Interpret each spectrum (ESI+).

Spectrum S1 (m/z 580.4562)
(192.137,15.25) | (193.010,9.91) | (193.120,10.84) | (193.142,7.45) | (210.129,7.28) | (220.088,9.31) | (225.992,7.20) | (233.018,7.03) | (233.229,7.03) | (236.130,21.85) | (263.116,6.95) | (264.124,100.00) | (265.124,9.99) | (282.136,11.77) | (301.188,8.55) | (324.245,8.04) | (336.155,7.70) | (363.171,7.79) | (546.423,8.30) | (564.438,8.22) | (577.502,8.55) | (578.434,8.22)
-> Tentative composition C34H62NO6+. This ion alone may not settle the call. Retention time: 588 s.
Peak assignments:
  m/z 264.124 C14H18NO4+

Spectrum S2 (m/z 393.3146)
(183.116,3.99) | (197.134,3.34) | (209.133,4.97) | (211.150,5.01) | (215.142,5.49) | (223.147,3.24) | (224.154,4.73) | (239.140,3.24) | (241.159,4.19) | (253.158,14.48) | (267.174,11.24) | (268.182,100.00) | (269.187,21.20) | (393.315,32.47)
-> Likely formula C28H40O ([M+H]+, ion C28H41O+). A better scan would help confirm this. Retention time: 593 s.
Structure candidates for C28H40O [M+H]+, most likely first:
  Ergosta-4,6,8(14),22-tetraen-3-one, CC(C)C(C)C=CC(C)C1CCC2=C3C=CC4=CC(=O)CCC4(C)C3CCC21C: 0.22
  C=C(C=CC(C)C1CCC2C3=CC=C4CCCCC4(C)C3CCC21C)C(C)C=O: 0.05
  CC(C)C(C)C=CC(C)C1C=CC2C3=C(CCC21C)C1(C)CCC(=O)CC1=CC3 (in silico): 0.03
  something else: 0.70
Peak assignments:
  m/z 209.133 C16H17+ (loss of C12H24O)
  m/z 215.142 C15H19O+ (loss of C13H22)
  m/z 241.159 C17H21O+ (loss of C11H20)
  m/z 253.158 C18H21O+ (loss of C10H20)
  m/z 267.174 C19H23O+ (loss of C9H18)
  m/z 268.182 C19H24O+•
  m/z 393.315 C28H41O+ precursor

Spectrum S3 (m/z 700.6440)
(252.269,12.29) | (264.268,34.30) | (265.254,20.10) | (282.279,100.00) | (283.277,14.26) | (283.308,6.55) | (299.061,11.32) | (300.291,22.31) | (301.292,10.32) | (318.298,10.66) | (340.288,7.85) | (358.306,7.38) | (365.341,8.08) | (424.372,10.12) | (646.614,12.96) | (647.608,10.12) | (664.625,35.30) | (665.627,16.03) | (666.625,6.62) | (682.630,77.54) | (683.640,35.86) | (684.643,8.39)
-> Likely formula C42H85NO6 ([M+H]+, ion C42H86NO6+). Retention time: 596 s.
Peak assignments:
  m/z 252.269 C17H34N+
  m/z 264.268 C18H34N+
  m/z 282.279 C18H36NO+
  m/z 300.291 C18H38NO2+
  m/z 365.341 C24H45O2+
  m/z 646.614 C42H80NO3+ (loss of 3 H2O)
  m/z 664.625 C42H82NO4+ (loss of 2 H2O)

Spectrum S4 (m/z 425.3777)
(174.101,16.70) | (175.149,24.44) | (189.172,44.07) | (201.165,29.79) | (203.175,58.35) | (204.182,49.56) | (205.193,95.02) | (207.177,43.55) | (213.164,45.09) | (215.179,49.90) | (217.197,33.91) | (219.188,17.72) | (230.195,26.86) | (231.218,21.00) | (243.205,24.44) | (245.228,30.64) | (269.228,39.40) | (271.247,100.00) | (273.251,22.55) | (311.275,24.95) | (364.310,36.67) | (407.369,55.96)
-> Ion formula C30H49O+; adduct and structure open. Retention time: 598 s.

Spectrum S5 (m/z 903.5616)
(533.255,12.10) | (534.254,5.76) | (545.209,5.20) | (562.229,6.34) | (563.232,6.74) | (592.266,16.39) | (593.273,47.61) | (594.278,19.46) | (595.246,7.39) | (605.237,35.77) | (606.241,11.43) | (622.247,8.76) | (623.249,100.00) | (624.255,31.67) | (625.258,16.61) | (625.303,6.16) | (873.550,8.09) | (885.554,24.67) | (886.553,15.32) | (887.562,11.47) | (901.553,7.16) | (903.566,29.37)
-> Tentative composition C55H75N4O7+. This spectrum alone may not be enough to confirm it. Retention time: 608 s.
Peak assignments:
  m/z 545.209 C34H29N2O5+
  m/z 592.266 C37H38NO6+
  m/z 593.273 C35H37N4O5+
  m/z 595.246 C35H35N2O7+
  m/z 605.237 C35H33N4O6+
  m/z 623.249 C35H35N4O7+
  m/z 625.303 C36H41N4O6+
  m/z 873.550 C54H73N4O6+ (loss of CH2O)
  m/z 885.554 C55H73N4O6+ (loss of H2O)
  m/z 903.566 C55H75N4O7+ precursor

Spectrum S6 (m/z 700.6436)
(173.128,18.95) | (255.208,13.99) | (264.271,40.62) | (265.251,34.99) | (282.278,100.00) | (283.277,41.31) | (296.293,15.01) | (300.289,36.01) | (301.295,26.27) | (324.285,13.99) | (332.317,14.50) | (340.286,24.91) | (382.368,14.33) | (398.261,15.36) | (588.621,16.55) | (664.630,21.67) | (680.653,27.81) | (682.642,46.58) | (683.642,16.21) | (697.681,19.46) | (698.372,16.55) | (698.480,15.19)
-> Ion formula C42H86NO6+; adduct and structure open. Retention time: 613 s.

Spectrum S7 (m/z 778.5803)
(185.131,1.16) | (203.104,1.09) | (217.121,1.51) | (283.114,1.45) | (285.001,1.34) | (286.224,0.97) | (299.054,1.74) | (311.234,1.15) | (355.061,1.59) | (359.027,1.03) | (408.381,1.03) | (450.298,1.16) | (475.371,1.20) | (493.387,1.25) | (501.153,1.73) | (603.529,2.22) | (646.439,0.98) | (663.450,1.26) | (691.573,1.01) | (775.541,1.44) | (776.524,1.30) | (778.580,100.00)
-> Ion formula C43H81NNaO9+; adduct and structure open. This ion alone may not settle the call. Retention time: 614 s.

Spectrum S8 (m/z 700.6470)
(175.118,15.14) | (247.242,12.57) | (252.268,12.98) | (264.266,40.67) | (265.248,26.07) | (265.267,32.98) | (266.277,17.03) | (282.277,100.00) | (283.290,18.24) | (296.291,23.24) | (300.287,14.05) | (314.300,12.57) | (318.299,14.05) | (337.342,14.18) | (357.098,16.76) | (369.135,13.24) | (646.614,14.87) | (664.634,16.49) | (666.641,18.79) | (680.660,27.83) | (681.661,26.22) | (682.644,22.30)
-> Ion formula C42H86NO6+; adduct and structure open. A better scan would help confirm this. Retention time: 614 s.

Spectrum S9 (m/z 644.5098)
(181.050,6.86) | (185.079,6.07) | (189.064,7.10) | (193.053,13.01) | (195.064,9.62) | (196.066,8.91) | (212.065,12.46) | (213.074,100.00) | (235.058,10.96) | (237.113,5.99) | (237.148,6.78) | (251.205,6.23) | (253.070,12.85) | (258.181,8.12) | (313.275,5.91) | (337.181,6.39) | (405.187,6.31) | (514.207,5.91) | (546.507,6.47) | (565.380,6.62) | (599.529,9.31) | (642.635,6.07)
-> Tentative composition C36H70NO8+. A better scan would help confirm this. Retention time: 620 s.

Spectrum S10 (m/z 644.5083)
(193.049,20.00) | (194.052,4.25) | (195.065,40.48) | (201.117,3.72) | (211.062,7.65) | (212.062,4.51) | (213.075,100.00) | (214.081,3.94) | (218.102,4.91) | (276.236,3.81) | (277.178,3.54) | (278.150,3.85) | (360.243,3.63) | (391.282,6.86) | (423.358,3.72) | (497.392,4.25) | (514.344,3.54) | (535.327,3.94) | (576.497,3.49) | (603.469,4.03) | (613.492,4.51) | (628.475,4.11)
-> Tentative composition C36H70NO8+. A better scan would help confirm this. Retention time: 622 s.
Peak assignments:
  m/z 193.049 C10H9O4+
  m/z 195.065 C10H11O4+
  m/z 213.075 C10H13O5+
  m/z 218.102 C9H16NO5+
  m/z 628.475 C35H66NO8+ (loss of CH4)

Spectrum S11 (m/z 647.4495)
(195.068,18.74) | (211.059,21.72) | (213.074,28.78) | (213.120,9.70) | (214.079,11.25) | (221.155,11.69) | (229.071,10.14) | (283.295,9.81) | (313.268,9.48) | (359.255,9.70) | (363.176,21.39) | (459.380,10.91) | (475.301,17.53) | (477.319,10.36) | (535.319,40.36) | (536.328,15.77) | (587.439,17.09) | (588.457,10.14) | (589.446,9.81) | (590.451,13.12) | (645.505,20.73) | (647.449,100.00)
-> Tentative composition C36H64NaO8+. A better scan would help confirm this. Retention time: 625 s.

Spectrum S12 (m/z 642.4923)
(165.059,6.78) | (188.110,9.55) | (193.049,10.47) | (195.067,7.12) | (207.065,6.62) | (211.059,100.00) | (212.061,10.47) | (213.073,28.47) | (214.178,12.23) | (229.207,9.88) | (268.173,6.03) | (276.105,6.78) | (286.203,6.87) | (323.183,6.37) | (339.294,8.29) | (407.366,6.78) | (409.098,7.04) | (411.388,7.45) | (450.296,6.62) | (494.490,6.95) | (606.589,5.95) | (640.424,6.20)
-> Likely formula C36H64O8 ([M+NH4]+, ion C36H68NO8+). This ion alone may not settle the call. Retention time: 625 s.
Peak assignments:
  m/z 193.049 C10H9O4+
  m/z 207.065 C11H11O4+
  m/z 211.059 C10H11O5+
  m/z 494.490 C32H64NO2+ (loss of C4H4O6)

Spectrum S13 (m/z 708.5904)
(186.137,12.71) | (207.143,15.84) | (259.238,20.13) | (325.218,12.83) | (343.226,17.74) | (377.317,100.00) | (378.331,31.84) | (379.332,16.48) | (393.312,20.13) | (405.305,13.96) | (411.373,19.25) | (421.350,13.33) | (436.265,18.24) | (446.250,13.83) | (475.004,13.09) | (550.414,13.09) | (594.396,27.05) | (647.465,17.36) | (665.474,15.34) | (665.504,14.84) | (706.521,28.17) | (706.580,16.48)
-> Tentative composition C46H78NO4+. A better scan would help confirm this. Some main peaks are unassigned, so the spectrum may be mixed. Retention time: 626 s.

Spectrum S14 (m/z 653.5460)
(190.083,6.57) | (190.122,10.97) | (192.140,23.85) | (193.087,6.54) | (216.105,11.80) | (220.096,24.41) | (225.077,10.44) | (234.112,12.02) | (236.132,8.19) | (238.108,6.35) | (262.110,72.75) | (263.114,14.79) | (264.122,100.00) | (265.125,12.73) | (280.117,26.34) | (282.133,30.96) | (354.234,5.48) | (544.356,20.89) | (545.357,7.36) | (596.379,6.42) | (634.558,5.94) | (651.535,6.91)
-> Tentative composition C38H73N2O6+. This ion alone may not settle the call. Retention time: 629 s.
Peak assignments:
  m/z 190.122 C12H16NO+
  m/z 220.096 C12H14NO3+
  m/z 234.112 C13H16NO3+
  m/z 238.108 C12H16NO4+
  m/z 264.122 C14H18NO4+
  m/z 280.117 C14H18NO5+
  m/z 282.133 C14H20NO5+

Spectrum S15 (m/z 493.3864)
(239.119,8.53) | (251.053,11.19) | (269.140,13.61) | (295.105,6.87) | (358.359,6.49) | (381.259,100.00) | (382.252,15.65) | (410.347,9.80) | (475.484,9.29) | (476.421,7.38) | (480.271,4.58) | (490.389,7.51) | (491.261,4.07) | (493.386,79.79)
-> Tentative composition C28H54NaO5+. A better scan would help confirm this. Retention time: 630 s.

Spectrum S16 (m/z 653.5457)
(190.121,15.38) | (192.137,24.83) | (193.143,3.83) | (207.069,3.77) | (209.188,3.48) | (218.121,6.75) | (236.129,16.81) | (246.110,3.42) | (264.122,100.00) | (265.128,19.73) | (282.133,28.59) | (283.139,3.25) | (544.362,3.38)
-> Tentative composition C38H73N2O6+. This ion alone may not settle the call. Retention time: 632 s.
Peak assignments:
  m/z 236.129 C13H18NO3+
  m/z 264.122 C14H18NO4+
  m/z 282.133 C14H20NO5+

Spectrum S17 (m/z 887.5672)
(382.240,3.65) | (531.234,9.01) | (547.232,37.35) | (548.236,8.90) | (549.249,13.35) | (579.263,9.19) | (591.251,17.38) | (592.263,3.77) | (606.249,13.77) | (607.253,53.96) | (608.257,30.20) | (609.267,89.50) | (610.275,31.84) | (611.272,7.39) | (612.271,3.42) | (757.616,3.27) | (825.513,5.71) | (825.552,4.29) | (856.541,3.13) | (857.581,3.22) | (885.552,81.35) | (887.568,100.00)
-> Tentative composition C55H75N4O6+. A better scan would help confirm this. Retention time: 635 s.
Structure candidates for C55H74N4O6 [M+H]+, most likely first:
  Bacteriochlorophyll B, CC=C1c2cc3[nH]c4c(c3C)C(=O)C(C(=O)OC)c4c3nc(cc4[nH]c(cc(n2)C1C)c(C(C)=O)c4C)C(C)C3CCC(=O)OCC=C(C)CCCC(C)CCCC(C)CCCC(C)C: 0.13
  C=Cc1c(C)c2cc3nc(c4c5[nH]c(cc6nc(cc1[nH]2)C(CO)=C6CC)c(C)c5C(O)=C4C(=O)OC)C(CCC(=O)OCC=C(C)CCCC(C)CCCC(C)CCCC(C)C)C3C: 0.03
  something else: 0.84
Peak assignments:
  m/z 531.234 C30H33N3O6+•
  m/z 547.232 C33H31N4O4+
  m/z 549.249 C33H33N4O4+
  m/z 579.263 C36H37NO6+•
  m/z 591.251 C36H35N2O6+
  m/z 606.249 C35H34N4O6+•
  m/z 607.253 C35H35N4O6+
  m/z 609.267 C35H37N4O6+
  m/z 887.568 C55H75N4O6+ precursor

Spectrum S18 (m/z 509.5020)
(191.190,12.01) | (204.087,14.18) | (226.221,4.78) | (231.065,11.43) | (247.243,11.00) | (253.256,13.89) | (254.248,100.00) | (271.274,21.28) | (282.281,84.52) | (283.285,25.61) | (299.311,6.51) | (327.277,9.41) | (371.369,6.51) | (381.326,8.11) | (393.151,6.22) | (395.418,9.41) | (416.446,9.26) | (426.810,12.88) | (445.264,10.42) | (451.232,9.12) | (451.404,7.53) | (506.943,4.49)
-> Ion formula C32H65N2O2+; adduct and structure open. A better scan would help confirm this. Retention time: 637 s.

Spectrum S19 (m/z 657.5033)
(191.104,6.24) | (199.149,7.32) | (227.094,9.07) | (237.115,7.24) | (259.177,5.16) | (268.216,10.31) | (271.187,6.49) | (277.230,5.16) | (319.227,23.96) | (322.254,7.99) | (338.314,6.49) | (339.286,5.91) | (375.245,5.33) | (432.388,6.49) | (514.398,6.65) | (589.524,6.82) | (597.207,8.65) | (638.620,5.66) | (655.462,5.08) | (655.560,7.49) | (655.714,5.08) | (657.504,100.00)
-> Tentative composition C39H70NaO6+. A better scan would help confirm this. Retention time: 641 s.

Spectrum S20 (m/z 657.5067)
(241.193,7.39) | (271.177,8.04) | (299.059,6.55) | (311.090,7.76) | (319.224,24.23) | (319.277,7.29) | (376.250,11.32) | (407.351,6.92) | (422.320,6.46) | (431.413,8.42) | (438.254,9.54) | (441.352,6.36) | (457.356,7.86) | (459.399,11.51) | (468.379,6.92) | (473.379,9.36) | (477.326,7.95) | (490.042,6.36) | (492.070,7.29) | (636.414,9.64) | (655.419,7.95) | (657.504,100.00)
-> Tentative composition C39H70NaO6+. A better scan would help confirm this. Retention time: 642 s.

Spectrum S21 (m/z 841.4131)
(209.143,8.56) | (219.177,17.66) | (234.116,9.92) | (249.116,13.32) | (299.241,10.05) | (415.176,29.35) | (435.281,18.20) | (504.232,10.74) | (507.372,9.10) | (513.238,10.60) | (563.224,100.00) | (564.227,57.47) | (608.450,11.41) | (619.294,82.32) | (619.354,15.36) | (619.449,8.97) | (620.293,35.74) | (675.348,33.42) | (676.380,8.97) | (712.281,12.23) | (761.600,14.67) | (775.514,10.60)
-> Tentative composition C49H61O12+. A better scan would help confirm this. Retention time: 646 s.

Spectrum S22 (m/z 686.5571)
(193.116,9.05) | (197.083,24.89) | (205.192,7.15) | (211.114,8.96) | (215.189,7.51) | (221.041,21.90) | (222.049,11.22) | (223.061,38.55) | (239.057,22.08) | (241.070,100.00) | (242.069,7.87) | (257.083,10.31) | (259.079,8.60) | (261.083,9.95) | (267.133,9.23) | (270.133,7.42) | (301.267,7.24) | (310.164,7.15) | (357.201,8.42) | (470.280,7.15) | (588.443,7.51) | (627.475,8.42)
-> Tentative composition C39H76NO8+. A better scan would help confirm this. Retention time: 659 s.
Peak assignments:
  m/z 197.083 C13H11NO+•
  m/z 223.061 C11H11O5+
  m/z 241.070 C11H13O6+
  m/z 270.133 C13H20NO5+
  m/z 310.164 C16H24NO5+

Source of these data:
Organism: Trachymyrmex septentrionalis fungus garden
Acquired on: maXis
Extract: dichloromethane/methanol
Material: fungus garden
Method: C18 reversed phase, ESI, maXis Q-TOF
Data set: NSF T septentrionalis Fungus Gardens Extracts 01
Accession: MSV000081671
